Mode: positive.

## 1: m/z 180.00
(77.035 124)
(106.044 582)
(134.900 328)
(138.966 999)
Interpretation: Likely inorganic or metal-containing ion. This scan alone may not settle the call. (p = 0.78). Eluted at 11.8 min.

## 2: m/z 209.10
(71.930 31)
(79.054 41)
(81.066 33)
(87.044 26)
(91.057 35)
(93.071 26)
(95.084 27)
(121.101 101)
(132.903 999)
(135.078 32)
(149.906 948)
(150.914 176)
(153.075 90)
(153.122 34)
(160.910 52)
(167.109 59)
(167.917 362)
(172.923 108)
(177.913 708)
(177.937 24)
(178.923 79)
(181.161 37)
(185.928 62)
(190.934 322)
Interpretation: Likely inorganic or metal-containing ion. (p = 0.80). Eluted at 11.8 min.

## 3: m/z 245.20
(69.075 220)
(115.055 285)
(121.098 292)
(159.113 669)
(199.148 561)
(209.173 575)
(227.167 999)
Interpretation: Likely inorganic or metal-containing ion. This scan alone may not settle the call. (p = 0.78). Eluted at 11.8 min.

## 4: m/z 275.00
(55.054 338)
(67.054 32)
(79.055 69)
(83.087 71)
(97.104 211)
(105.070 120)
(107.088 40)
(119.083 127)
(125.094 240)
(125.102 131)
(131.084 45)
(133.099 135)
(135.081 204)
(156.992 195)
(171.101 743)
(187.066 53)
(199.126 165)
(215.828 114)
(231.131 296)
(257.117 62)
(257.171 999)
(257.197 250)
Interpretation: Fragments with one fitting formula: 55.054 C4H7+. Eluted at 11.8 min.

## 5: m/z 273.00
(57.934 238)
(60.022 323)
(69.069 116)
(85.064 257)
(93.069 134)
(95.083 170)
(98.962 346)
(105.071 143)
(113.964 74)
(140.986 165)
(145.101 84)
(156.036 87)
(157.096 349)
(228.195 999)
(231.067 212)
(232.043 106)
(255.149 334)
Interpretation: Likely inorganic or metal-containing ion. This scan alone may not settle the call. (p = 0.78). Eluted at 11.8 min.

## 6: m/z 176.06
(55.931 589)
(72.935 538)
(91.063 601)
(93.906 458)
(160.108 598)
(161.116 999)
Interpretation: Likely inorganic or metal-containing ion. This scan alone may not settle the call. (p = 0.78). Eluted at 11.8 min.

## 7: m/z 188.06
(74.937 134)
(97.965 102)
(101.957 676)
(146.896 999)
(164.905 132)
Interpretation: Likely inorganic or metal-containing ion. This scan alone may not settle the call. (p = 0.78). Eluted at 11.8 min.

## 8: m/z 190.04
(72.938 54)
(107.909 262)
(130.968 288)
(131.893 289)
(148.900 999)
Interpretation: Likely inorganic or metal-containing ion. This scan alone may not settle the call. (p = 0.78). Eluted at 11.8 min.

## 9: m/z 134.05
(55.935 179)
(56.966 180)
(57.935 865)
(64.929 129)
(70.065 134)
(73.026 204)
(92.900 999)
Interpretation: Likely inorganic or metal-containing ion. (p = 0.80). Eluted at 11.8 min.

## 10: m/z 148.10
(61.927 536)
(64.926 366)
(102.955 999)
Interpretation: Likely inorganic or metal-containing ion. This scan alone may not settle the call. (p = 0.78). Eluted at 11.8 min.

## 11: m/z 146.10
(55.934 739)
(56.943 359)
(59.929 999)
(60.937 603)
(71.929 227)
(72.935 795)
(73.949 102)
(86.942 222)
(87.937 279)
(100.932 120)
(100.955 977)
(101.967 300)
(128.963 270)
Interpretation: Likely inorganic or metal-containing ion. (p = 0.80). Eluted at 11.8 min.

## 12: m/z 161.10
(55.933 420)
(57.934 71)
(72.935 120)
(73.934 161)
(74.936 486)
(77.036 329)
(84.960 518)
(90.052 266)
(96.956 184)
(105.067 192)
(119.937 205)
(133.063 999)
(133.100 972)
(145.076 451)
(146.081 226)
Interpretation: Likely inorganic or metal-containing ion. This scan alone may not settle the call. (p = 0.78). Eluted at 11.8 min.

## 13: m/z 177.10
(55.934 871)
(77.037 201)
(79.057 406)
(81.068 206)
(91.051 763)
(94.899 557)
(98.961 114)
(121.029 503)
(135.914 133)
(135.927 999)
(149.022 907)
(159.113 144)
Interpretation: Likely inorganic or metal-containing ion. This scan alone may not settle the call. (p = 0.78). Eluted at 11.9 min.

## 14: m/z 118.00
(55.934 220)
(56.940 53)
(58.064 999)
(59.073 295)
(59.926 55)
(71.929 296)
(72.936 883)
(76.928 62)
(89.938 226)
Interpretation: Likely inorganic or metal-containing ion. (p = 0.80). Eluted at 11.9 min.

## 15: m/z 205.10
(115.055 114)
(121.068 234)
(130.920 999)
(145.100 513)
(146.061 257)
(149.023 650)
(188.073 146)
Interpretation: Likely inorganic or metal-containing ion. This scan alone may not settle the call. (p = 0.78). Eluted at 11.9 min.

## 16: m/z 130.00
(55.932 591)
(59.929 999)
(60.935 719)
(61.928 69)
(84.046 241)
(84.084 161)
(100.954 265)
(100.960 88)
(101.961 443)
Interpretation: Likely inorganic or metal-containing ion. (p = 0.80). Eluted at 11.9 min.

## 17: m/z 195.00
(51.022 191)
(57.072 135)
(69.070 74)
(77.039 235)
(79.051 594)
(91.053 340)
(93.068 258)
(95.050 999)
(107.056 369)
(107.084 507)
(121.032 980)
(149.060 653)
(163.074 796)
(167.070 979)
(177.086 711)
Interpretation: Unassigned. Eluted at 11.9 min.

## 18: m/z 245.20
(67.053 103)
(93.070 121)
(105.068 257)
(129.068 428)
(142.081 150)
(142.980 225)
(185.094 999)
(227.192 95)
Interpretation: Likely inorganic or metal-containing ion. This scan alone may not settle the call. (p = 0.78). Eluted at 11.9 min.

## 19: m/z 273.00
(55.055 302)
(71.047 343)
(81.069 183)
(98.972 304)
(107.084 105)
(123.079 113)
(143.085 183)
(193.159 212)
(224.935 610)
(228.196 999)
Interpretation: Likely inorganic or metal-containing ion. This scan alone may not settle the call. (p = 0.78). Eluted at 11.9 min.

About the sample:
Species: Mus musculus
Mass spectrometer: ABI Sciex 5600 TripleTOF
Sample: genotype: Ahr knockout (Ahr-/-); material: serum; treatment: none (chow diet); chromatography: Reversed phase; ACQUITY UPLC BEH C18 (100 x 2.1mm,1.7um)
Dataset: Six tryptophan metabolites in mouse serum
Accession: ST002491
